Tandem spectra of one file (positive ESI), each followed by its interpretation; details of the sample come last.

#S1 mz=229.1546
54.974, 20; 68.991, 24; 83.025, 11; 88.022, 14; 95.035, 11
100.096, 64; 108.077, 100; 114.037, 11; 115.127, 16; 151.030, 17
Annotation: Tentative composition C11H21N2O3+. This scan alone may not settle the call. Some main peaks are unassigned, so the spectrum may be mixed. tR 3566 s.

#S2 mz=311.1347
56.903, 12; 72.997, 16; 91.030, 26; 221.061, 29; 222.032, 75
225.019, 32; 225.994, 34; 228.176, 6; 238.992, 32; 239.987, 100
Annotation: Likely siloxane background ion. This scan alone may not settle the call. tR 3566 s.

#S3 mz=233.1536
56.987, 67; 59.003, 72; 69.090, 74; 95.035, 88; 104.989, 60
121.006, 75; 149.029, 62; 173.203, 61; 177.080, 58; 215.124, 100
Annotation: Not annotated. tR 3567 s.

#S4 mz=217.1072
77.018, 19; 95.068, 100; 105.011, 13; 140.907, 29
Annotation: Tentative composition C10H17O5+. Another ion of the same compound would help confirm this. Some main peaks are unassigned, so the spectrum may be mixed. tR 3569 s.

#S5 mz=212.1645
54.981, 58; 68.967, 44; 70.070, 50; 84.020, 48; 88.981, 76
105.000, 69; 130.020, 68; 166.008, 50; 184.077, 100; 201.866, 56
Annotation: Unassigned. tR 3565 s.

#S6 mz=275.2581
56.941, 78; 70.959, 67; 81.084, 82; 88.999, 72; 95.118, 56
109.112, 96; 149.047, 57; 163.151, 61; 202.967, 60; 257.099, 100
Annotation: Unknown. tR 3567 s.

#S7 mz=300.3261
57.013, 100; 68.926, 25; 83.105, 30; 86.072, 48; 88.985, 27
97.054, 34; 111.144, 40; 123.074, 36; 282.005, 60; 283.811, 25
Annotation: Not annotated. tR 3569 s.

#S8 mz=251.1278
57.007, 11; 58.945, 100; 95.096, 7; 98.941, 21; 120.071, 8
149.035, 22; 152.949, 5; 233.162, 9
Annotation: Composition C14H19O4+; not identified further. This scan alone may not settle the call. Some main peaks are unassigned, so the spectrum may be mixed. tR 3566 s.

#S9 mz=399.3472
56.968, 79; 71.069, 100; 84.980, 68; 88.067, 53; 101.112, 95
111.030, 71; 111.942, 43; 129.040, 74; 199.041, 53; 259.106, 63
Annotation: Tentative composition C24H47O4+. Another ion of the same compound would help confirm this. Some main peaks are unassigned, so the spectrum may be mixed. tR 3566 s.

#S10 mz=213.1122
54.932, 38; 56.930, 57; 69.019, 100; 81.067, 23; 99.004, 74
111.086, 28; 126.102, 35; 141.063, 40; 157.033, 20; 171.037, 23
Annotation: Tentative composition C11H17O4+. Another ion of the same compound would help confirm this. Some main peaks are unassigned, so the spectrum may be mixed. tR 3570 s.

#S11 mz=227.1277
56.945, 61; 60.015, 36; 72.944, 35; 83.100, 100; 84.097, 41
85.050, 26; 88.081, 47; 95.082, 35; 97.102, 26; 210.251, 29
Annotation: Tentative composition C12H19O4+. Some main peaks are unassigned, so the spectrum may be mixed. tR 3566 s.

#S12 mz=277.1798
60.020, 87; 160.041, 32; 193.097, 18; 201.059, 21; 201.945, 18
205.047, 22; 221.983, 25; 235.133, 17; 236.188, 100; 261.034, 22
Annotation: Tentative composition C17H25O3+. Some main peaks are unassigned, so the spectrum may be mixed. tR 3569 s.

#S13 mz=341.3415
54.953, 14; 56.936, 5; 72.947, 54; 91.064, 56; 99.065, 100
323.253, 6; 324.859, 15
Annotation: Tentative composition C22H45O2+. Some main peaks are unassigned, so the spectrum may be mixed. tR 3569 s.

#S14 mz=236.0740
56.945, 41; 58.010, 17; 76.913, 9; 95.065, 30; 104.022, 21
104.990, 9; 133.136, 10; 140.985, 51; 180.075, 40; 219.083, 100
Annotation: Tentative composition C12H14NO2S+. This scan alone may not settle the call. Some main peaks are unassigned, so the spectrum may be mixed. tR 3568 s.

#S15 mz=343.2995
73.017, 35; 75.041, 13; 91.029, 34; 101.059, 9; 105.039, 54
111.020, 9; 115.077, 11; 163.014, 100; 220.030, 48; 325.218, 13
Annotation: Unassigned. tR 3565 s.

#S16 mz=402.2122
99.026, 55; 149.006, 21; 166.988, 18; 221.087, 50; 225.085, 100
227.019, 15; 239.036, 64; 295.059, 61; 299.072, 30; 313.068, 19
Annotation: Likely siloxane background ion. This scan alone may not settle the call. tR 3566 s.

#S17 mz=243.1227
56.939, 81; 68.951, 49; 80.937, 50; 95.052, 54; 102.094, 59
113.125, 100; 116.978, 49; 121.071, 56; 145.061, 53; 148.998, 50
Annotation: Tentative composition C12H19O5+. Another ion of the same compound would help confirm this. Some main peaks are unassigned, so the spectrum may be mixed. tR 3569 s.

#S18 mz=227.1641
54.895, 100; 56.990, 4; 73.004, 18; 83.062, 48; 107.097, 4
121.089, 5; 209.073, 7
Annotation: Composition C13H23O3+; not identified further. This scan alone may not settle the call. Some main peaks are unassigned, so the spectrum may be mixed. tR 3566 s.

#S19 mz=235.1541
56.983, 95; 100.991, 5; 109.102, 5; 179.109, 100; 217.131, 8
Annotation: Composition C11H23O5+; not identified further. This scan alone may not settle the call. tR 3570 s.

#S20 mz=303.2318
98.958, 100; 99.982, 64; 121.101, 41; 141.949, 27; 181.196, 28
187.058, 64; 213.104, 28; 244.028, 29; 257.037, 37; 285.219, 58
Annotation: Tentative composition C20H31O2+. Some main peaks are unassigned, so the spectrum may be mixed. tR 3565 s.

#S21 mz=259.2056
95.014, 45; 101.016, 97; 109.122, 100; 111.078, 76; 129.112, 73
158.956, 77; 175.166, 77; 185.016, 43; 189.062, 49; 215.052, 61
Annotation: Tentative composition C18H27O+. Some main peaks are unassigned, so the spectrum may be mixed. tR 3567 s.

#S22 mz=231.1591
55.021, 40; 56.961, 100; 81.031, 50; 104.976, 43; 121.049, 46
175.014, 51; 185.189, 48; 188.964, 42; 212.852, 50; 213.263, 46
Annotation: Tentative composition C12H23O4+. Some main peaks are unassigned, so the spectrum may be mixed. tR 3566 s.

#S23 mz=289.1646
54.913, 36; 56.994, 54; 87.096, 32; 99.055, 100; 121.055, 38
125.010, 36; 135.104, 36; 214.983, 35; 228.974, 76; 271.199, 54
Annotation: Unknown. tR 3567 s.

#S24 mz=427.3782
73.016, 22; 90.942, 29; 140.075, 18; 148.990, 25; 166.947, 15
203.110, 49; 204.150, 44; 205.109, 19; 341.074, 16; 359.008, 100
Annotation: Composition C26H51O4+; not identified further. This scan alone may not settle the call. Some main peaks are unassigned, so the spectrum may be mixed. tR 3565 s.

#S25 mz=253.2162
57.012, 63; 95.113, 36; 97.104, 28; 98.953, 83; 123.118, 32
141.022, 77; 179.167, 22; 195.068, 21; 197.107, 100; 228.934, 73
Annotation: Tentative composition C16H29O2+. Some main peaks are unassigned, so the spectrum may be mixed. tR 3566 s.

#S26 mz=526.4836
100.112, 100 C6H14N+; 291.168, 8; 345.383, 11; 375.768, 10; 380.912, 10
388.663, 10; 425.513, 8; 466.250, 24; 476.977, 12; 517.669, 8
Annotation: Tentative composition C32H64NO4+. tR 3569 s.

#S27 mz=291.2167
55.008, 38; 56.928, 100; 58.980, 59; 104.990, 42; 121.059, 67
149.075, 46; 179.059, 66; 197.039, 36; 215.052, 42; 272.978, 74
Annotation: No confident match or formula. tR 3566 s.

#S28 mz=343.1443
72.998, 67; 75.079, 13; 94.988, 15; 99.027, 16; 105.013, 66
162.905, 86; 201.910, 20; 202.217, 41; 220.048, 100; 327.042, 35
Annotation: No annotation. tR 3570 s.

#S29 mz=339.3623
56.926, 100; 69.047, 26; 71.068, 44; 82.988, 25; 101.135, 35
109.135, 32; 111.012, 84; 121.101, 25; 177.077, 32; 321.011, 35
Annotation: No confident match or formula. tR 3567 s.

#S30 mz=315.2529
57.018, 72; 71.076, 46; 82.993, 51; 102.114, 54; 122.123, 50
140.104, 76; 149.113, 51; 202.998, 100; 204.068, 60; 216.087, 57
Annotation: Tentative composition C18H35O4+. This scan alone may not settle the call. Some main peaks are unassigned, so the spectrum may be mixed. tR 3567 s.

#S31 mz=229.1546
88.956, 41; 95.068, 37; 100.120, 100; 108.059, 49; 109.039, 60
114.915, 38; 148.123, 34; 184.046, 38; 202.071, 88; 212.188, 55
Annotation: Tentative composition C11H21N2O3+. This scan alone may not settle the call. Some main peaks are unassigned, so the spectrum may be mixed. tR 3569 s.

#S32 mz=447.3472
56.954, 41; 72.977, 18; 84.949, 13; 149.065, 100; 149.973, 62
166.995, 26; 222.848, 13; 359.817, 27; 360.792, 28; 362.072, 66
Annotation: Tentative composition C28H47O4+. Some main peaks are unassigned, so the spectrum may be mixed. tR 3566 s.

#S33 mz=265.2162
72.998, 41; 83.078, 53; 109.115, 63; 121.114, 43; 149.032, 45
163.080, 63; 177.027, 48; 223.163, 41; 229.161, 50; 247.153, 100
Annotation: Not annotated. tR 3567 s.

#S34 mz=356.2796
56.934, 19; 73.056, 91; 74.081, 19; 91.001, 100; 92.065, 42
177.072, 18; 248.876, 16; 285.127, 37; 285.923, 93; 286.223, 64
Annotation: Tentative composition C20H38NO4+. Some main peaks are unassigned, so the spectrum may be mixed. tR 3569 s.

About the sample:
Organism: Homo sapiens
Acquired on: Orbitrap Eclipse
Run details: method: MS/MS in quadrupole linear ion trap; material: plasma (NIST SRM 1950 reference material)
Dataset: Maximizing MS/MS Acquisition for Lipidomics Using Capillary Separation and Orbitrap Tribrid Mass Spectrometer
Tags: lipidomics, nanoLC, tribrid instrument
Repository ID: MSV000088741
